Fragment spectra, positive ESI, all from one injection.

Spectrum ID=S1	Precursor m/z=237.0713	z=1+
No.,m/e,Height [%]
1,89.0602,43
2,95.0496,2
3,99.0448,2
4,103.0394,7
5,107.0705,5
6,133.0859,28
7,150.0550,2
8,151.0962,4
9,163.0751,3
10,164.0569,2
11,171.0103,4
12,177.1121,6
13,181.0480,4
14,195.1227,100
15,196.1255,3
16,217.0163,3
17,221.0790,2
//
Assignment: By mass alone: 103.0394 C4H7O3+. Elutes at 42 s.

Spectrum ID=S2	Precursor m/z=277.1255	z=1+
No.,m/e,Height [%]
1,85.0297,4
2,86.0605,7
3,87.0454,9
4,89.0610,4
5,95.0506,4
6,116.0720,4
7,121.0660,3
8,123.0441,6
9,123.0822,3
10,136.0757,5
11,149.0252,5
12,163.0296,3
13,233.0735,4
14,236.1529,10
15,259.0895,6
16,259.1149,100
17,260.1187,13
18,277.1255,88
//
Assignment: Mass differences fit H2O to 259.1149. By mass alone: 123.0441 C7H7O2+. Elutes at 42 s.

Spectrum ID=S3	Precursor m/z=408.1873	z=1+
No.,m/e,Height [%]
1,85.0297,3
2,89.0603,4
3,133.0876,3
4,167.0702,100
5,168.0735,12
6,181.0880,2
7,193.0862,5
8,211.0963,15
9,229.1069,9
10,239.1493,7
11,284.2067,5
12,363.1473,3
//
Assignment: [M+NH4]+ of C17H26O10; a weak lead is COc1cc(CC(O)CO)cc(OC)c1OC1OC(CO)C(O)C(O)C1O or something close to it. Elutes at 43 s.
Structure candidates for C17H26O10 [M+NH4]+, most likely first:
  0.53 COc1cc(CC(O)CO)cc(OC)c1OC1OC(CO)C(O)C(O)C1O
  0.10 Todatriol glucoside, COc1cc(CC(O)COC2OC(CO)C(O)C(O)C2O)cc(O)c1OC
  0.06 COc1cc(CC(O)COC2OC(CO)C(O)C(O)C2O)cc(OC)c1O
  0.31 something else
Assigned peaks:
  239.1493 C10H23O6+
  229.1069 C11H17O5+
  211.0963 C11H15O4+
  193.0862 C11H13O3+
  167.0702 C9H11O3+

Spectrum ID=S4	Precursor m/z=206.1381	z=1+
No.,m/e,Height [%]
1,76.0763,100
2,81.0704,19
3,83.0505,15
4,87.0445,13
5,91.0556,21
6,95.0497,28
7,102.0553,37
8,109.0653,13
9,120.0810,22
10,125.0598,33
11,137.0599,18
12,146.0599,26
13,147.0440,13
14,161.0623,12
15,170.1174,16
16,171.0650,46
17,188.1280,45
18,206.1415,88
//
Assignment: Mass differences fit H2O to 188.1280, 2 H2O to 170.1174. By mass alone: 102.0553 C4H8NO2+, 87.0445 C4H7O2+, 76.0763 C3H10NO+. Elutes at 38 s.

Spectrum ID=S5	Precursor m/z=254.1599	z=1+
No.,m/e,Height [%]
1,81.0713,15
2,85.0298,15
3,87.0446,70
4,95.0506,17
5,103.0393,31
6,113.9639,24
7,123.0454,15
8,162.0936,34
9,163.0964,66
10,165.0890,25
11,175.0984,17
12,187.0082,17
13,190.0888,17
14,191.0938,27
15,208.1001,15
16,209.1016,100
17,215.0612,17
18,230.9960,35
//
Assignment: Composition C10H24NO6+; not identified further. This scan alone may not settle the call. Elutes at 40 s.

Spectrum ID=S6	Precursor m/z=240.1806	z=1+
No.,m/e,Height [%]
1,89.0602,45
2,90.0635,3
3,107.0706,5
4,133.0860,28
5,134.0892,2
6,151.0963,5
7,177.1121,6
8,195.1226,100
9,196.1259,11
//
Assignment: Likely 3,6,9,12-Tetraoxatetradecan-1-ol, CCOCCOCCOCCOCCO (C10H22O5, [M+NH4]+). Class: Organooxygen compounds. Elutes at 39 s.
Structure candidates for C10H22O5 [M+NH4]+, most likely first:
  0.73 3,6,9,12-Tetraoxatetradecan-1-ol, CCOCCOCCOCCOCCO
  0.27 something else
Assigned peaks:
  195.1226 C8H19O5+ loss of C2H7N
  177.1121 C8H17O4+ loss of C2H9NO
  151.0963 C6H15O4+ (piece *OCCOCCOCCO)
  107.0706 C4H11O3+ (piece *OCCOCCO)
  89.0602 C4H9O2+

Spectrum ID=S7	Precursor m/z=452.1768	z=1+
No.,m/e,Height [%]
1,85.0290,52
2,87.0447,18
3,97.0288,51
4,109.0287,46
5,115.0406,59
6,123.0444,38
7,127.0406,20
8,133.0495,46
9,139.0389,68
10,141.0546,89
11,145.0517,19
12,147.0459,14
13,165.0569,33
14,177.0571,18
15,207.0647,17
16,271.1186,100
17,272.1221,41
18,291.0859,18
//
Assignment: Best ion formula, uncertain: C18H30NO12+. Elutes at 35 s.
Assigned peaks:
  291.0859 C15H15O6+
  271.1186 C13H19O6+
  207.0647 C11H11O4+
  177.0571 C13H7N+•
  165.0569 C12H7N+•
  141.0546 C7H9O3+
  139.0389 C7H7O3+
  133.0495 C5H9O4+
  123.0444 C7H7O2+
  109.0287 C6H5O2+
  97.0288 C5H5O2+
  87.0447 C4H7O2+
  85.0290 C4H5O2+

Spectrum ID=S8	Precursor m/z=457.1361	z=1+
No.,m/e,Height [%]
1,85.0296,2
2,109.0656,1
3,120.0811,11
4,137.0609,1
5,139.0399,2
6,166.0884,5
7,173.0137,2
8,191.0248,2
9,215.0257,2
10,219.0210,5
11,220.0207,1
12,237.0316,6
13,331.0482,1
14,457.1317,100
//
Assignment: By mass alone: 120.0811 C8H10N+, 109.0656 C7H9O+. Elutes at 34 s.

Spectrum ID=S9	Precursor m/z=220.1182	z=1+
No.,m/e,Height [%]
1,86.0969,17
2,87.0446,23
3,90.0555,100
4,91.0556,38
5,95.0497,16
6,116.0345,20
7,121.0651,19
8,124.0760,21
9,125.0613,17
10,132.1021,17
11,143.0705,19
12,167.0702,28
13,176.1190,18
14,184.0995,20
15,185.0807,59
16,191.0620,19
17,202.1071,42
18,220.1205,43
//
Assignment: Likely pantothenic acid, CC(C)(CO)C(O)C(=O)NCCC(=O)O (C9H17NO5, [M+H]+). Elutes at 41 s.
Structure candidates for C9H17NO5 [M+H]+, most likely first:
  0.77 pantothenic acid, CC(C)(CO)C(O)C(=O)NCCC(=O)O
  0.08 2-[(2,4-dihydroxy-3,3-dimethylbutanoyl)amino]propanoic acid, CC(NC(=O)C(O)C(C)(C)CO)C(=O)O
  0.15 something else
Assigned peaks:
  220.1205 C9H18NO5+ (precursor)
  202.1071 C9H16NO4+ loss of H2O
  185.0807 C9H13O4+ loss of H2O + NH3
  167.0702 C9H11O3+ loss of 2 H2O + NH3
  143.0705 C7H11O3+ loss of C2H7NO2
  132.1021 C6H14NO2+ loss of C3H4O3
  124.0760 C7H10NO+ loss of C2H8O4
  121.0651 C8H9O+ loss of CH9NO4
  116.0345 C4H6NO3+ (piece *C(=O)NCCC(=O)O)
  95.0497 C6H7O+
  90.0555 C3H8NO2+
  87.0446 C4H7O2+
  86.0969 C5H12N+

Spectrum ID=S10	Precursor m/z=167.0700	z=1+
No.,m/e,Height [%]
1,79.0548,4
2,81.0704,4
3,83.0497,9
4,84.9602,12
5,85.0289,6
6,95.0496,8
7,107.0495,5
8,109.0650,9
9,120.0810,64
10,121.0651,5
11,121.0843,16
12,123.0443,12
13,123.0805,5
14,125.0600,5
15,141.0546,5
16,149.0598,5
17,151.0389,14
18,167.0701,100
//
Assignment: By mass alone: 141.0546 C7H9O3+, 125.0600 C7H9O2+, 123.0443 C7H7O2+, 121.0651 C8H9O+, 109.0650 C7H9O+, 107.0495 C7H7O+, 95.0496 C6H7O+, 85.0289 C4H5O2+, 83.0497 C5H7O+, 81.0704 C6H9+, 79.0548 C6H7+. Elutes at 39 s.

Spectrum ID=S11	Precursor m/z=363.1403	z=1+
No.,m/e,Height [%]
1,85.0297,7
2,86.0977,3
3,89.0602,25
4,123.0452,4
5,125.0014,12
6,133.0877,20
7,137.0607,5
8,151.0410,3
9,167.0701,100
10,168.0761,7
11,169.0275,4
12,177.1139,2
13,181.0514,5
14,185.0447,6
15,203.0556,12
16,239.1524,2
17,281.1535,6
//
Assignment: Likely formula C12H27O10P ([M+H]+, ion C12H28O10P+). This scan alone may not settle the call. Elutes at 36 s.
Structure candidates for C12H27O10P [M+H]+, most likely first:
  0.11 hexaethylene glycol monophosphate, O=P(O)(O)OCCOCCOCCOCCOCCOCCO
  0.10 bis[2-[2-(2-hydroxyethoxy)ethoxy]ethyl] hydrogen phosphate, O=P(O)(OCCOCCOCCO)OCCOCCOCCO
  0.79 something else
Assigned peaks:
  185.0447 C8H9O5+
  167.0701 C9H11O3+
  137.0607 C8H9O2+
  89.0602 C4H9O2+

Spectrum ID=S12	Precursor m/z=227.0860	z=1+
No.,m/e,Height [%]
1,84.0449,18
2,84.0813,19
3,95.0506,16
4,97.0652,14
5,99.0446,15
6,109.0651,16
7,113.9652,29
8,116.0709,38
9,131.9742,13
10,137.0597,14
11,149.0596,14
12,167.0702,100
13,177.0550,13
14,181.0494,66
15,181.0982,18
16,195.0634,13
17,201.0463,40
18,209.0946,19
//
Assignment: By mass alone: 116.0709 C5H10NO2+, 109.0651 C7H9O+, 99.0446 C5H7O2+, 97.0652 C6H9O+, 84.0813 C5H10N+, 84.0449 C4H6NO+. Elutes at 37 s.

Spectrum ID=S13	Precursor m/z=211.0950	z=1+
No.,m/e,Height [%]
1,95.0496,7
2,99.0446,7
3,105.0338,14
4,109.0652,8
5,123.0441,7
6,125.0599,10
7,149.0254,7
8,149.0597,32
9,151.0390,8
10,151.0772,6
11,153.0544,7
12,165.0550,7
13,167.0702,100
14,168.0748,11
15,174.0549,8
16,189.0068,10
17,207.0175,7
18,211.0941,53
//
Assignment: By mass alone: 125.0599 C7H9O2+, 123.0441 C7H7O2+, 109.0652 C7H9O+, 99.0446 C5H7O2+, 95.0496 C6H7O+. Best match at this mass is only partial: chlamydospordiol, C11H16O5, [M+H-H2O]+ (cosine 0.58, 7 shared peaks). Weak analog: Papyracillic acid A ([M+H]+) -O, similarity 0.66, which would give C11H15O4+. Elutes at 44 s.

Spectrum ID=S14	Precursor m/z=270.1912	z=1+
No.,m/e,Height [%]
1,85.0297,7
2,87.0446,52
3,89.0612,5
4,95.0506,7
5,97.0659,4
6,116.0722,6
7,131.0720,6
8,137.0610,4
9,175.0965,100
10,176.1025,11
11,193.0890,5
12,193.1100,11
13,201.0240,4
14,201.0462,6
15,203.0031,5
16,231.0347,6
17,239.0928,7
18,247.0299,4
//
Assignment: Likely formula C11H24O6 ([M+NH4]+, ion C11H28NO6+). This scan alone may not settle the call. Elutes at 40 s.
Assigned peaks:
  175.0965 C8H15O4+ loss of C3H13NO2
  87.0446 C4H7O2+

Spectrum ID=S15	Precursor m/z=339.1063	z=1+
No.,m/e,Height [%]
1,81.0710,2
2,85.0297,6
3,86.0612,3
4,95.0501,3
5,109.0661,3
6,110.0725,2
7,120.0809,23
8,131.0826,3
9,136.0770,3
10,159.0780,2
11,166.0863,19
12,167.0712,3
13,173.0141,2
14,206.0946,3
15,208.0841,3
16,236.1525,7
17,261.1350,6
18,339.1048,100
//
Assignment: By mass alone: 120.0809 C8H10N+. Elutes at 36 s.

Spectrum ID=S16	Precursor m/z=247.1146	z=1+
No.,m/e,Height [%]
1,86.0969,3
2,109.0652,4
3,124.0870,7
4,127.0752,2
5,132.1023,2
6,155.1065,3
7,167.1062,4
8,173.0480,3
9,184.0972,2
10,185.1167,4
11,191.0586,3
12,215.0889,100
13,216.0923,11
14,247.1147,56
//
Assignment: Best ion formula, uncertain: C9H20NaO6+. This scan alone may not settle the call. Elutes at 42 s.
Assigned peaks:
  247.1147 C9H20NaO6+ (precursor)
  215.0889 C8H16NaO5+ loss of CH4O

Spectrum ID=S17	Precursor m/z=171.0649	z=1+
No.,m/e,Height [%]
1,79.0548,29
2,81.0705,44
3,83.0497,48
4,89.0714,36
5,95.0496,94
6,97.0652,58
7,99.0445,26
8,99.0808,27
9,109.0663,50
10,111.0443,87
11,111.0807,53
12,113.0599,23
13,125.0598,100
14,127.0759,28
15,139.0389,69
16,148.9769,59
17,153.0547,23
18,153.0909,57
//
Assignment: Composition C8H11O4+; not identified further. This scan alone may not settle the call. Elutes at 35 s.
Assigned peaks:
  153.0547 C8H9O3+ loss of H2O
  139.0389 C7H7O3+ loss of CH4O
  127.0759 C7H11O2+ loss of CO2
  125.0598 C7H9O2+ loss of CH2O2
  113.0599 C6H9O2+ loss of C2H2O2
  111.0443 C6H7O2+ loss of C2H4O2
  99.0808 C6H11O+ loss of C2O3
  99.0445 C5H7O2+ loss of C3H4O2
  97.0652 C6H9O+ loss of C2H2O3
  95.0496 C6H7O+ loss of C2H4O3
  83.0497 C5H7O+ loss of C3H4O3
  81.0705 C6H9+ loss of C2H2O4
  79.0548 C6H7+ loss of C2H4O4

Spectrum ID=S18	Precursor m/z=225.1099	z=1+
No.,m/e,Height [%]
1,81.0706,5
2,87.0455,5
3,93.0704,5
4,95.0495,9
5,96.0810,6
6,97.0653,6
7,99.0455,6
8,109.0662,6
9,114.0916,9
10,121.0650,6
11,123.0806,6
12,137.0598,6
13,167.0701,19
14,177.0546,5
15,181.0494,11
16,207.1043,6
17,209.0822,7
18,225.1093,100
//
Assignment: Likely formula C10H18O4 ([M+Na]+, ion C10H18NaO4+). Elutes at 43 s.

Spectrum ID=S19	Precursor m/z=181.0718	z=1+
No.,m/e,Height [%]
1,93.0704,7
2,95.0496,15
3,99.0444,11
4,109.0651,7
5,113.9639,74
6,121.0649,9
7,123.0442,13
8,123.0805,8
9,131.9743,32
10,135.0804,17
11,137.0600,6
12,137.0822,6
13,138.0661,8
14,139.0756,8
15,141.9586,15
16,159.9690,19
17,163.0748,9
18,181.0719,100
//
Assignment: Best ion formula, uncertain: C7H9N4O2+. Elutes at 39 s.

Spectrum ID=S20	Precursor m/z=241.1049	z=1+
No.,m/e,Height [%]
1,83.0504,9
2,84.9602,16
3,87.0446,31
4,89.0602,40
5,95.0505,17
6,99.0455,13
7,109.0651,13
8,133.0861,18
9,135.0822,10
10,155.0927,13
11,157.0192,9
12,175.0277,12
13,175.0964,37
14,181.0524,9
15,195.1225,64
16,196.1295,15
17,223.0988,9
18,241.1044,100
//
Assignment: By mass alone: 155.0927 C6H11N4O+, 133.0861 C6H13O3+, 89.0602 C4H9O2+, 87.0446 C4H7O2+. Elutes at 43 s.

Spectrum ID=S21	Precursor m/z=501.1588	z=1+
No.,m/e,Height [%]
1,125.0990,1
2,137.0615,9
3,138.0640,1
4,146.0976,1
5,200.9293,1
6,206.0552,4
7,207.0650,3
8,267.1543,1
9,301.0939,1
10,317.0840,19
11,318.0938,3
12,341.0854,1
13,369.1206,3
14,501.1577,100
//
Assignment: [M+Na]+ of C20H30O13; a weak lead is COc1cc(OC)c(OC2OC(COC3OCC(O)(CO)C3O)C(O)C(O)C2O)c(OC)c1 or something close to it. Class: Organooxygen compounds. Elutes at 42 s.
Assigned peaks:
  501.1577 C20H30NaO13+ (precursor)
  317.0840 C11H18NaO9+
  207.0650 C11H11O4+
  206.0552 C9H11NaO4+•

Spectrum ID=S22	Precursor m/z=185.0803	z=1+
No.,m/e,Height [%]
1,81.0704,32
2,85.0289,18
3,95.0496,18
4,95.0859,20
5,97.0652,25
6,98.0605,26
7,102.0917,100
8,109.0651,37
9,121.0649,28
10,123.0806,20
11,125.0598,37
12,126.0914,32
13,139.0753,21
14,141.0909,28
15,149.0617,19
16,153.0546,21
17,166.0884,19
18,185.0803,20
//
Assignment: Composition C9H13O4+; not identified further. Possibly formed in the source. Elutes at 42 s.
Assigned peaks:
  185.0803 C9H13O4+ (precursor)
  153.0546 C8H9O3+ loss of CH4O
  141.0909 C8H13O2+ loss of CO2
  139.0753 C8H11O2+ loss of CH2O2
  125.0598 C7H9O2+ loss of C2H4O2
  121.0649 C8H9O+ loss of CH2O2 + H2O
  109.0651 C7H9O+ loss of C2H4O3
  97.0652 C6H9O+ loss of C3H4O3
  95.0859 C7H11+ loss of C2H2O4
  95.0496 C6H7O+ loss of C3H6O3
  85.0289 C4H5O2+
  81.0704 C6H9+

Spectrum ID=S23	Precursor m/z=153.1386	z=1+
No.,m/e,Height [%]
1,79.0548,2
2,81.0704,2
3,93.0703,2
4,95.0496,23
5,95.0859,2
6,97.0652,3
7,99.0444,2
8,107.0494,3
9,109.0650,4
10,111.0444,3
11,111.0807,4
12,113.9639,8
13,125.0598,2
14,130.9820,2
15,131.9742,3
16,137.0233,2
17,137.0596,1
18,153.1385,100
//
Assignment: Best ion formula, uncertain: C9H17N2+. Another ion of the same compound would help confirm this. Elutes at 37 s.

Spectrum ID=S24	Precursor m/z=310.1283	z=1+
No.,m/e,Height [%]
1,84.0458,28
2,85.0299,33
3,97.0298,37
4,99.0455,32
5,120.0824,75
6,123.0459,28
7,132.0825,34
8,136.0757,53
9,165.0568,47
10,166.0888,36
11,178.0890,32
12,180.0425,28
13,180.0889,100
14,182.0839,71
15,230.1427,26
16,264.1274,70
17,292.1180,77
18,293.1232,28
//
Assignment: Mass differences fit H2O to 292.1180. By mass alone: 136.0757 C8H10NO+. Elutes at 35 s.

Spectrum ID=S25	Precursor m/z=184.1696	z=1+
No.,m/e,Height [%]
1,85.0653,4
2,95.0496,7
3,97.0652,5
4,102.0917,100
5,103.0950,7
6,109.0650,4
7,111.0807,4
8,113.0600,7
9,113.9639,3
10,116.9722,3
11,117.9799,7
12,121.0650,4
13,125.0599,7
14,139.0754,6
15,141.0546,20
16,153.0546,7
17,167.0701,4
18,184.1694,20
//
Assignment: Likely formula C11H21NO ([M+H]+, ion C11H22NO+). Elutes at 37 s.
Assigned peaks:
  184.1694 C11H22NO+ (precursor)
  111.0807 C7H11O+ loss of C4H11N
  102.0917 C5H12NO+ loss of C6H10
  97.0652 C6H9O+ loss of C5H13N
  95.0496 C6H7O+ loss of C5H15N

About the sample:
Listed for the study as a whole: Homo sapiens, environmental samples
Instrument: Orbitrap (Q-Exactive)
Study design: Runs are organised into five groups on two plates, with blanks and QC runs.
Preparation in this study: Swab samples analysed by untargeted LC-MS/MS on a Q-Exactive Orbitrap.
Sample: material: swab
Repository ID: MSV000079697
